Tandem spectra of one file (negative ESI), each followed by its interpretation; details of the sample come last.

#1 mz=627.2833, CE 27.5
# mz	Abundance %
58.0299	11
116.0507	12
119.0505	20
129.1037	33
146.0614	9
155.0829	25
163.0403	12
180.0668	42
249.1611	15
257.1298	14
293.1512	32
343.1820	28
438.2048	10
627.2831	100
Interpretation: By mass alone: 155.0829 C7H11N2O2-, 129.1037 C6H13N2O-, 116.0507 C8H6N-, 58.0299 C2H4NO-. Formula candidates: C35H39N4O7- (score 0.16, explains 100%). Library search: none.

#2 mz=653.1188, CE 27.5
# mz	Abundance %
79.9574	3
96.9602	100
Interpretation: Likely inorganic or metal-containing ion. (p = 0.80).

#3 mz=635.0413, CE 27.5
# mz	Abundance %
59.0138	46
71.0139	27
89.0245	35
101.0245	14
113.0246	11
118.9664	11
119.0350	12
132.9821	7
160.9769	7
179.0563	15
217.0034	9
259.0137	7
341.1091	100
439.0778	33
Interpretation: By mass alone: 119.0350 C4H7O4-, 113.0246 C5H5O3-, 101.0245 C4H5O3-, 89.0245 C3H5O3-, 71.0139 C3H3O2-, 59.0138 C2H3O2-. Possible markers: 89.0245 (lactate). No confident formula. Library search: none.

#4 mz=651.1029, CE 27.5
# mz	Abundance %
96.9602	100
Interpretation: Formula candidates: C28H27O16S- (score 0.90, explains 100%). Top candidate: [M-H]- of C28H28O16S. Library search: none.

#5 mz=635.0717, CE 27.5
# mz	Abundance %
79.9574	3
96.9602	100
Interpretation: Likely inorganic or metal-containing ion. (p = 0.80).

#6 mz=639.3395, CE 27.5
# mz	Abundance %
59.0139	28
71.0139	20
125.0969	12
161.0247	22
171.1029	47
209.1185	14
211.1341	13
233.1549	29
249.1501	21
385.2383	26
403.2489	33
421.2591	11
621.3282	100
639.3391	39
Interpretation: Fragment formulas: 621.3282 C33H49O11-, 403.2489 C24H35O5-, 385.2383 C24H33O4-, 233.1549 C15H21O2-, 171.1029 C9H15O3-, 59.0139 C2H3O2-. Best ion formula, uncertain: C33H51O12-. (p = 0.63).

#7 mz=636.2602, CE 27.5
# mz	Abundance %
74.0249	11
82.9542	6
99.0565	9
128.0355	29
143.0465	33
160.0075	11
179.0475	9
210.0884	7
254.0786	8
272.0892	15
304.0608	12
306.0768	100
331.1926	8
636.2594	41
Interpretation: Fragment formulas: 304.0608 C10H14N3O6S-, 272.0892 C10H14N3O6-, 143.0465 C5H7N2O3-, 128.0355 C5H6NO3-. Likely formula C30H43N3O10S ([M-H]-, ion C30H42N3O10S-). (p = 0.83).

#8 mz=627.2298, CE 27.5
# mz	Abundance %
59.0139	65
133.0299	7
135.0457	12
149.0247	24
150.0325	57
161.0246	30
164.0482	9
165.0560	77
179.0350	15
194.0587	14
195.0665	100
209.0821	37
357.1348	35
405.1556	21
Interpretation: Peaks explained: 209.0821 C11H13O4-, 195.0665 C10H11O4-, 165.0560 C9H9O3-, 59.0139 C2H3O2-. [M+CH3COO]- of C27H36O13; a weak lead is Citrusin B, COc1cc(C(O)C(CO)Oc2c(OC)cc(C=CCO)cc2OC)ccc1OC1OC(CO)C(O)C(O)C1O or something close to it. (p = 0.52).
Chance of each structure for C27H36O13 [M+CH3COO]-: Citrusin B, COc1cc(C(O)C(CO)Oc2c(OC)cc(C=CCO)cc2OC)ccc1OC1OC(CO)C(O)C(O)C1O, p=0.38 | not listed, p=0.62

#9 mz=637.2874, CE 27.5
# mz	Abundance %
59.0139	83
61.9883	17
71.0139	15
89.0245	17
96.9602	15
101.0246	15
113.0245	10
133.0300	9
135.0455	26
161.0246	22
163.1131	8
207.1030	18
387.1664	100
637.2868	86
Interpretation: Assigned ions: 387.1664 C18H27O9-, 161.0246 C9H5O3-, 135.0455 C8H7O2-, 59.0139 C2H3O2-. Best ion formula, uncertain: C32H45O13-. (p = 0.80).

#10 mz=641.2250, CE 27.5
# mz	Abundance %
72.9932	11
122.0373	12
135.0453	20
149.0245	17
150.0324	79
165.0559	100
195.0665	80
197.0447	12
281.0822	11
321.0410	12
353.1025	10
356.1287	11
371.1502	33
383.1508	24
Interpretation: Likely formula C32H36O11 ([M+HCOO]-, ion C33H37O13-). (p = 0.85).

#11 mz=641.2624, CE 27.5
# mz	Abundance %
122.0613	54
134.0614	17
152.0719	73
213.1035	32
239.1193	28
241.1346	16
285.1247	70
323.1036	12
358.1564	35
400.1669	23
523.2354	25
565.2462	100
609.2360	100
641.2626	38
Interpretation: Neutral losses: CH4O to 609.2360. Main product ions: 609.2360 C34H33N4O7-, 565.2462 C33H33N4O5-, 358.1564 C22H20N3O2-, 285.1247 C16H17N2O3-, 152.0719 C8H10NO2-, 122.0613 C7H8NO-. [M-H]- of C35H38N4O8; a weak lead is Ep-PxB-6, C=CC1=C(C)C(=Cc2[nH]c(C3c4[nH]c(Cc5[nH]c(C=O)c(C)c5CCO)c(C)c4C(=O)C3C(=O)OC)c(CCC(=O)O)c2C)NC1=O or something close to it. (p = 0.60).
Chance of each structure for C35H38N4O8 [M-H]-: Ep-PxB-6, C=CC1=C(C)C(=Cc2[nH]c(C3c4[nH]c(Cc5[nH]c(C=O)c(C)c5CCO)c(C)c4C(=O)C3C(=O)OC)c(CCC(=O)O)c2C)NC1=O, p=0.27 | not listed, p=0.73

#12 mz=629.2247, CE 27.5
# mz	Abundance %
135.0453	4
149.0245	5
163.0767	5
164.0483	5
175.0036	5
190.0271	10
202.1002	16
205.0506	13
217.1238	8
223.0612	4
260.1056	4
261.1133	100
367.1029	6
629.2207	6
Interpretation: Assigned ions: 261.1133 C15H17O4-, 217.1238 C14H17O2-, 205.0506 C11H9O4-. Best ion formula, uncertain: C32H37O13-. (p = 0.60).

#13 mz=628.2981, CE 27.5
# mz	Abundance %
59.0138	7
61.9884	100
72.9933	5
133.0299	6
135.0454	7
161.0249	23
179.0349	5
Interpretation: Formula candidates: C30H46NO13- (score 0.80, explains 78%). If C30H46NO13-: assigned ions: 161.0249 C9H5O3-, 135.0454 C8H7O2-, 59.0138 C2H3O2-. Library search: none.

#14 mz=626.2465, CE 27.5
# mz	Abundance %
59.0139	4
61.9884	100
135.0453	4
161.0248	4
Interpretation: Formula candidates: C29H40NO14- (score 0.57, explains 100%). If C29H40NO14-: peaks explained: 135.0453 C8H7O2-, 59.0139 C2H3O2-. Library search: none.

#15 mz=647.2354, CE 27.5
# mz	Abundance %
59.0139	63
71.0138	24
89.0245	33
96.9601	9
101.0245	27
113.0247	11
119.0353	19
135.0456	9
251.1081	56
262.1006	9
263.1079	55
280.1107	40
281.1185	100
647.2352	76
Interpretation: Fragments: 281.1185 C18H17O3-, 263.1079 C18H15O2-, 251.1081 C17H15O2-, 59.0139 C2H3O2-. Best ion formula, uncertain: C32H39O14-. (p = 0.67).

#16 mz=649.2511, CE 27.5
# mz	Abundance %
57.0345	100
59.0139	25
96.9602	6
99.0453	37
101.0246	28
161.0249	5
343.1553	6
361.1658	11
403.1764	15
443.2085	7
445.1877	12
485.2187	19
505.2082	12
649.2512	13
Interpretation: Peaks explained: 99.0453 C5H7O2-, 57.0345 C3H5O-. Best ion formula, uncertain: C32H41O14-. (p = 0.68).

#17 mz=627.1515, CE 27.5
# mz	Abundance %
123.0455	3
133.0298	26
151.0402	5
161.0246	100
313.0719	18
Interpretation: Fragments: 161.0246 C9H5O3-, 133.0298 C8H5O2-. Best ion formula, uncertain: C34H27O12-. (p = 0.78).
Chance of each structure for C17H14O6 [2M-H]-: 3,4-Dihydroxycinnamoyl-(Z)-2-(3,4-dihydroxyphenyl)ethenol, O=C(C=Cc1ccc(O)c(O)c1)OC=Cc1ccc(O)c(O)c1, p=0.20 | COC(=O)c1cc(COc2ccc3ccc(=O)oc3c2)c(C)o1, p=0.11 | O=C(C=Cc1ccc(O)c(O)c1)OC=Cc1cc(O)cc(O)c1, p=0.07 | not listed, p=0.62

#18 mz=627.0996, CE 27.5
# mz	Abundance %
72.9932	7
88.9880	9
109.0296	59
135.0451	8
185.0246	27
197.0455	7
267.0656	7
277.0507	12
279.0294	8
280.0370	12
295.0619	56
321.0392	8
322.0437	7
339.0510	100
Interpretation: By mass alone: 109.0296 C6H5O2-, 72.9932 C2HO3-. No confident formula. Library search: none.

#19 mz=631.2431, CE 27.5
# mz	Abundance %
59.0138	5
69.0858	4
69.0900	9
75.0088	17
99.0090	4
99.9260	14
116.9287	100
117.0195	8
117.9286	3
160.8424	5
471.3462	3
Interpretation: By mass alone: 117.0195 C4H5O4-, 75.0088 C2H3O3-, 59.0138 C2H3O2-. No confident formula. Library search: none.

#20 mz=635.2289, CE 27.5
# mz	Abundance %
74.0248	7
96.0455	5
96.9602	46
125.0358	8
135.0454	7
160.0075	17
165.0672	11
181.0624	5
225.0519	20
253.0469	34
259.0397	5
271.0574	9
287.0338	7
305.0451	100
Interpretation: By mass alone: 125.0358 C5H5N2O2-, 96.0455 C5H6NO-, 74.0248 C2H4NO2-. No confident formula. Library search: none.

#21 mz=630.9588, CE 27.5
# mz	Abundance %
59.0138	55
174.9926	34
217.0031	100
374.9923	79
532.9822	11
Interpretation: Neutral losses: H3PO4 to 532.9822. By mass alone: 59.0138 C2H3O2-. No confident formula. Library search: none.

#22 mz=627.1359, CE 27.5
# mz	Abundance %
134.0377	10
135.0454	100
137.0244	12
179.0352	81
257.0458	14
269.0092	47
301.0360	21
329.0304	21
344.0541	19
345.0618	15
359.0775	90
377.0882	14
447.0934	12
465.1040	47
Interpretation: Main product ions: 359.0775 C18H15O8-, 135.0454 C8H7O2-. Likely formula C30H28O15 ([M-H]-, ion C30H27O15-). (p = 0.77).
Chance of each structure for C30H28O15 [M-H]-: O=C(C=Cc1ccc(O)c(O)c1)OCC1OC(OC2=Cc3c(O)cc(O)cc3OC2c2cc(O)c(O)c(O)c2)C(O)C(O)C1O, p=0.11 | not listed, p=0.89

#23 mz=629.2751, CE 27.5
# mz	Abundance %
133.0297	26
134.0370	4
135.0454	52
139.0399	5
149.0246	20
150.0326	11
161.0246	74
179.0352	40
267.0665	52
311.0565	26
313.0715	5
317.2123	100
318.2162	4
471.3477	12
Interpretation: Fragment formulas: 317.2123 C20H29O3-, 267.0665 C16H11O4-, 161.0246 C9H5O3-, 135.0454 C8H7O2-. Best ion formula, uncertain: C37H41O9-. (p = 0.58).

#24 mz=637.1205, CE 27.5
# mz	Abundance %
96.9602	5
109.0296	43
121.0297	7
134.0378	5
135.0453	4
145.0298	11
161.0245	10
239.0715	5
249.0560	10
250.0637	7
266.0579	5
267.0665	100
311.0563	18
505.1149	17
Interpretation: Fragments: 505.1149 C27H21O10-, 311.0563 C17H11O6-, 267.0665 C16H11O4-, 109.0296 C6H5O2-. Best ion formula, uncertain: C31H25O15-. (p = 0.82).

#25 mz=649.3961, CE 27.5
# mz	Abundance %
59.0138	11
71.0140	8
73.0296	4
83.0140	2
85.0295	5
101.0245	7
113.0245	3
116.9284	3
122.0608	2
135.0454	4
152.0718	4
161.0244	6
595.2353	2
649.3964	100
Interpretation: Assigned ions: 101.0245 C4H5O3-, 71.0140 C3H3O2-, 59.0138 C2H3O2-. Likely formula C36H58O10 ([M-H]-, ion C36H57O10-). (p = 0.72).

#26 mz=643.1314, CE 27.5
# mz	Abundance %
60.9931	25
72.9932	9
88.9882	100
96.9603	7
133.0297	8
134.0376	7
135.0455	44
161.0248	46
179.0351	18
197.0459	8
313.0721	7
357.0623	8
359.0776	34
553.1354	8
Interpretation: Peaks explained: 161.0248 C9H5O3-, 88.9882 C2HO4-. Best ion formula, uncertain: C30H27O16-. (p = 0.85).

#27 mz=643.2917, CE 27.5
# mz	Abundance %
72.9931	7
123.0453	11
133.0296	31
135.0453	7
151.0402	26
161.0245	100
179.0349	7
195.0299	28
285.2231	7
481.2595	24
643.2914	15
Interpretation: Main product ions: 195.0299 C9H7O5-, 161.0245 C9H5O3-, 133.0296 C8H5O2-. Best ion formula, uncertain: C38H43O9-. (p = 0.72).

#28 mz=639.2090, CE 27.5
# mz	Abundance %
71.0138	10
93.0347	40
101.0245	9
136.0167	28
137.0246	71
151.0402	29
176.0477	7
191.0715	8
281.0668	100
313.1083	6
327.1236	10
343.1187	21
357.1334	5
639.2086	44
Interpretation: Formula candidates: C33H35O13- (score 0.90, explains 94%). Top candidate: [M-H]- of C33H36O13. If C33H35O13-: assigned ions: 281.0668 C13H13O7-, 137.0246 C7H5O3-. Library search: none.

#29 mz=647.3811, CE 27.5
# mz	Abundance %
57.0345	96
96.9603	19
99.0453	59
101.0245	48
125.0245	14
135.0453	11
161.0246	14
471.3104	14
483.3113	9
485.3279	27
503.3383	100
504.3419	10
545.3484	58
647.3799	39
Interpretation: Neutral losses: C6H10O5 to 485.3279. Assigned ions: 503.3383 C30H47O6-, 99.0453 C5H7O2-, 57.0345 C3H5O-. Best ion formula, uncertain: C36H55O10-. (p = 0.60).
